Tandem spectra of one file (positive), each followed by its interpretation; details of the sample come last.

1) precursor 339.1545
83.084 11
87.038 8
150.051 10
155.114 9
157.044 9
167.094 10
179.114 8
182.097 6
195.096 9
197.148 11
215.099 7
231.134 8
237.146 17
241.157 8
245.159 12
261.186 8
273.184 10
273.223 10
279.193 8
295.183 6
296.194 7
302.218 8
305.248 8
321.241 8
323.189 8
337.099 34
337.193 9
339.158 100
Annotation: Tentative composition C19H24NaO4+. This ion alone may not settle the call. Retention time: 4.8 min.

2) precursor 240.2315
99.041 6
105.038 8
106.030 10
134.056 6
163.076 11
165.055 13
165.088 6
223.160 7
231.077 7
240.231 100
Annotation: Composition C15H30NO+; not identified further. This scan alone may not settle the call. Retention time: 4.8 min.

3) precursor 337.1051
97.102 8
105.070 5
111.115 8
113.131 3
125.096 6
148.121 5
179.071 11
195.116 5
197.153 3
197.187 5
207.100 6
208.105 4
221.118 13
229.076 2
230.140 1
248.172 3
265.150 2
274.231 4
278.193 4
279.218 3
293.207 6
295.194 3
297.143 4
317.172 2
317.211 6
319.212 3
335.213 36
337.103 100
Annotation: Tentative composition C18H18NaO5+. This ion alone may not settle the call. Retention time: 4.8 min.

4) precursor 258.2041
121.097 9
135.113 15
138.127 18 C9H16N+
163.143 50
179.003 7
180.167 25
180.186 21
181.158 10 C12H21O+ (loss of C2H7NO2)
212.193 15
213.062 10
226.179 100 C13H24NO2+ (loss of CH4O)
227.188 29
241.147 13
241.187 14
242.150 18
258.201 37
Annotation: Tentative composition C14H28NO3+. This scan alone may not settle the call. Retention time: 4.8 min.

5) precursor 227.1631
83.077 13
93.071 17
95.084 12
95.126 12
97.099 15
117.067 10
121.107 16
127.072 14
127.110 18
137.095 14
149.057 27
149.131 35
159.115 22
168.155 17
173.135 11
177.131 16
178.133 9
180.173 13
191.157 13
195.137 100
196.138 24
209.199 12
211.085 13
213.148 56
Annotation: C13H23O3+; most likely C13H22O3 as [M+H]+. No structure assigned. Retention time: 4.8 min.

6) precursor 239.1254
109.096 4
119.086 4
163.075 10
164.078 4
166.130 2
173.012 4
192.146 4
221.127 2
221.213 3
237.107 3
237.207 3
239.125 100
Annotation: Tentative composition C11H20NaO4+. Retention time: 4.8 min.

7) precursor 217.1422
97.102 6 C7H13+
98.102 7
107.087 7
125.093 15
135.114 8
157.127 8
167.024 8
171.097 4
185.123 6
187.097 4 C9H15O4+ (loss of C2H6)
189.109 4
190.114 6
203.126 100 C10H19O4+ (loss of CH2)
204.126 9
215.197 5
217.141 29 precursor
Annotation: [M+H]+ of C11H20O4; a weak lead is 10-Methoxy-10-oxodecanoic acid, COC(=O)CCCCCCCCC(=O)O or something close to it. This scan alone may not settle the call. Retention time: 4.9 min.
Structure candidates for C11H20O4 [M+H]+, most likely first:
  Undecanedioic acid, O=C(O)CCCCCCCCCC(=O)O, p=0.30
  Dimethyl azelate, COC(=O)CCCCCCCC(=O)OC, p=0.18
  methyl 8-acetyloxyoctanoate, COC(=O)CCCCCCCOC(C)=O, p=0.17
  10-Methoxy-10-oxodecanoic acid, COC(=O)CCCCCCCCC(=O)O, p=0.07
  other, p=0.28

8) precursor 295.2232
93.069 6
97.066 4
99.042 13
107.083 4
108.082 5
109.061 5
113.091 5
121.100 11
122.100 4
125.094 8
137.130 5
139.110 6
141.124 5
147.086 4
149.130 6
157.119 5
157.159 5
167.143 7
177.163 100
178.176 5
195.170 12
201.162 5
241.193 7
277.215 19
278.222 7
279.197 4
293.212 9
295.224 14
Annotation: Tentative formulas, best first: C16H32NaO3+ 0.17. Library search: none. Retention time: 4.9 min.

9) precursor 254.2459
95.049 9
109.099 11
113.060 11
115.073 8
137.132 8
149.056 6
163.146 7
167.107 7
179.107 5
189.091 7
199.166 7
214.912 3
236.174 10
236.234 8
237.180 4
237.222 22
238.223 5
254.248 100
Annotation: Tentative composition C16H32NO+. This scan alone may not settle the call. Retention time: 4.9 min.

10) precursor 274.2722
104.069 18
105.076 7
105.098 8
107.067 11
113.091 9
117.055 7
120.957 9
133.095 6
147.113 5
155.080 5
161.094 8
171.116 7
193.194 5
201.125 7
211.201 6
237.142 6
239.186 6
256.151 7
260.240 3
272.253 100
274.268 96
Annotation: No confident formula. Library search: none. Retention time: 4.9 min.

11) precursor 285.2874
240.230 54 C15H30NO+ (loss of C2H7N)
241.232 7
285.287 100 precursor
Annotation: [M+H]+ of C17H36N2O; a weak lead is N-[3-(Dimethylamino)propyl]dodecanamide, CCCCCCCCCCCC(=O)NCCCN(C)C or something close to it. This scan alone may not settle the call. Retention time: 4.9 min.
Structure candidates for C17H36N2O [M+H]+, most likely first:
  N-[3-(Dimethylamino)propyl]dodecanamide, CCCCCCCCCCCC(=O)NCCCN(C)C, p=0.55
  other, p=0.45

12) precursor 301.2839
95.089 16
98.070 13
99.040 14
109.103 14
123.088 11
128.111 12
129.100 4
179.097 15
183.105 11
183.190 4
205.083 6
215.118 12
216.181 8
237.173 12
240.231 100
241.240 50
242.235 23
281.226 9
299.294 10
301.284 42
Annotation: C17H37N2O2+; most likely C17H36N2O2 as [M+H]+. No structure assigned. Retention time: 4.9 min.

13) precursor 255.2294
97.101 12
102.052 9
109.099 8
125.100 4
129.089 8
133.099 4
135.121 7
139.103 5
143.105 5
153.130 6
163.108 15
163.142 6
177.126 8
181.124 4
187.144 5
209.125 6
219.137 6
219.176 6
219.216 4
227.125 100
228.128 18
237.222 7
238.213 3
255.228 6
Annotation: Composition C16H31O2+; not identified further. This scan alone may not settle the call. Much of the strong signal is not assigned to this ion. Retention time: 4.9 min.

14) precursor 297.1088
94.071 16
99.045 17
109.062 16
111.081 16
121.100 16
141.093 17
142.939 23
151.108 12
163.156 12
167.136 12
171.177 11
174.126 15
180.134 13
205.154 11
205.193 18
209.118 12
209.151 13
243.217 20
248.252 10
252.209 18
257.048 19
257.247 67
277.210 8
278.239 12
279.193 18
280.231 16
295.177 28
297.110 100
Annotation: Fragments with one fitting formula: 111.081 C7H11O+. No confident formula. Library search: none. Retention time: 5.0 min.

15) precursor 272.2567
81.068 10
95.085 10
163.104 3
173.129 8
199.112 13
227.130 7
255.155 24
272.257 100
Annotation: Composition C16H34NO2+; not identified further. This scan alone may not settle the call. Retention time: 5.0 min.

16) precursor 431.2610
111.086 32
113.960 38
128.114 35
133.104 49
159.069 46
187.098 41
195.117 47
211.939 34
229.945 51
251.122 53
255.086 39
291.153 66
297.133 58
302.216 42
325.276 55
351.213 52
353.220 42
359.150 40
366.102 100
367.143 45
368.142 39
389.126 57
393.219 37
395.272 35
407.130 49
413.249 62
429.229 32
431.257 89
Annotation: Composition C20H40NaO8+; not identified further. This ion alone may not settle the call. Much of the strong signal is not assigned to this ion. Retention time: 5.0 min.

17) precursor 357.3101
254.246 100 C16H32NO+
255.250 16
357.311 23 precursor
Annotation: [M+H]+ of C20H40N2O3; a weak lead is carboxymethyl-dimethyl-[3-(tridecanoylamino)propyl]azanium, CCCCCCCCCCCCC(=O)NCCC[N+](C)(C)CC(=O)[O-] or something close to it. Retention time: 5.0 min.
Structure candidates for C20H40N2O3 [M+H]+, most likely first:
  carboxymethyl-dimethyl-[3-(tridecanoylamino)propyl]azanium, CCCCCCCCCCCCC(=O)NCCC[N+](C)(C)CC(=O)[O-], p=0.51
  other, p=0.49

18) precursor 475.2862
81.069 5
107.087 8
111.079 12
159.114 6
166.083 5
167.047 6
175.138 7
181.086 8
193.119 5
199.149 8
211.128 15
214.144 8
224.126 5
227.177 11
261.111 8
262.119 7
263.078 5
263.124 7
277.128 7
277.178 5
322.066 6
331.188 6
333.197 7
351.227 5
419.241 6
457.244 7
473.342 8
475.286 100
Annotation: Composition C22H44NaO9+; not identified further. This ion alone may not settle the call. Retention time: 5.0 min.

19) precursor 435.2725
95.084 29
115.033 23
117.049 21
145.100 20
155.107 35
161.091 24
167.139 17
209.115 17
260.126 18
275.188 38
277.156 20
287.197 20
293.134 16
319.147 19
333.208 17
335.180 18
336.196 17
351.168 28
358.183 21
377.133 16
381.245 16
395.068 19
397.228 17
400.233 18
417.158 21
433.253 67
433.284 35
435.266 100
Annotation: Neutral losses: H2O + NH3 to 400.233. Fragments with one fitting formula: 161.091 C6H13N2O3+, 155.107 C9H15O2+. Tentative formulas, best first: C20H39N2O8+ 0.08. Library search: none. Retention time: 5.0 min.

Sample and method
Source: Homo sapiens
Instrument: maXis
Preparation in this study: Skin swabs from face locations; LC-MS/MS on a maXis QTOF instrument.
Time: day 1, 0 hours after first use
Treatment: Colgate facial cleanser
Material: facial skin swab
Dataset: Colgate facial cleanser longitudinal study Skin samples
Keywords: Facial cleanser, skin, temporal
